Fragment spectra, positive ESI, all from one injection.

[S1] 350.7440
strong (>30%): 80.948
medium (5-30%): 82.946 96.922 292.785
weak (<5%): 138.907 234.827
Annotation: Reads as inorganic or metal-containing ion. RT = 0.8 min

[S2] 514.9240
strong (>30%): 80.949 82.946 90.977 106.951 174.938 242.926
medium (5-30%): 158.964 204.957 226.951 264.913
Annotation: Reads as inorganic or metal-containing ion. RT = 0.6 min

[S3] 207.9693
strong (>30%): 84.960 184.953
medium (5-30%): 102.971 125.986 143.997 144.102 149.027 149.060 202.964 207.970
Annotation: Reads as inorganic or metal-containing ion. RT = 1.0 min

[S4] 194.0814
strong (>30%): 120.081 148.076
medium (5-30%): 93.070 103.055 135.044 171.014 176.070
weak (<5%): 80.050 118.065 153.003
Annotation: Mass differences fit CH2O2 to 148.076, C2H2O3 to 120.081. Assigned ions: 148.076 C9H10NO+, 135.044 C8H7O2+, 120.081 C8H10N+, 103.055 C8H7+, 93.070 C7H9+. [M+H]+ of C10H11NO3; best candidate, uncertain: N-Formyl-phenylalanine, O=CNC(Cc1ccccc1)C(=O)O. RT = 1.0 min.
Candidates for C10H11NO3 [M+H]+, with the chance of each: N-Formyl-phenylalanine, O=CNC(Cc1ccccc1)C(=O)O, p=0.59; Phenylacetylglycine, O=C(O)CNC(=O)Cc1ccccc1, p=0.06; other, p=0.35

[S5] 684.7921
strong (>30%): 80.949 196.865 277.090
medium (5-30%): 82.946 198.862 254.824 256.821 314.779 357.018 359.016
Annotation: Reads as inorganic or metal-containing ion. RT = 0.6 min

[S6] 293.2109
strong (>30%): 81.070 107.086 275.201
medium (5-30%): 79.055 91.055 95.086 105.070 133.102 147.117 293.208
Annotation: Mass differences fit H2O to 275.201. Fragments: 147.117 C11H15+, 107.086 C8H11+, 91.055 C7H7+, 81.070 C6H9+. Ion formula C18H29O3+; adduct and structure open. Class: Fatty Acyls. RT = 4.2 min

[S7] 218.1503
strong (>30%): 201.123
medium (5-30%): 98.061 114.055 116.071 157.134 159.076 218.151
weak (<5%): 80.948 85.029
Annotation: Mass differences fit NH3 to 201.123. Main product ions: 201.123 C9H17N2O3+, 98.061 C5H8NO+. Tentatively 1-carboxy-1-(trimethyl-l4-azaneyl)-4-ureidobutan-1-ylium, C[N+](C)(C)C(CCCNC(N)=O)C(=O)O or a related isomer (C9H20N3O3, [M]+). Class: Carboxylic acids and derivatives. RT = 0.7 min.
Candidates for C9H20N3O3 [M]+, with the chance of each: 1-carboxy-1-(trimethyl-l4-azaneyl)-4-ureidobutan-1-ylium, C[N+](C)(C)C(CCCNC(N)=O)C(=O)O, p=0.49; other, p=0.51

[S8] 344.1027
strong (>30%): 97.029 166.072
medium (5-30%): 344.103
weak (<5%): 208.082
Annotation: Tentative composition C12H18N5O5S+. RT = 1.1 min

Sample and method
Organism: Stachytarpheta cayennensis
MS platform: Q Exactive
Sample: method: C18 reverse phase, positive mode, Q Exactive; latitude and longitude as deposited: 21.64 N, 158.07 W; material: plant; extract: methanol-water (4:1)
Data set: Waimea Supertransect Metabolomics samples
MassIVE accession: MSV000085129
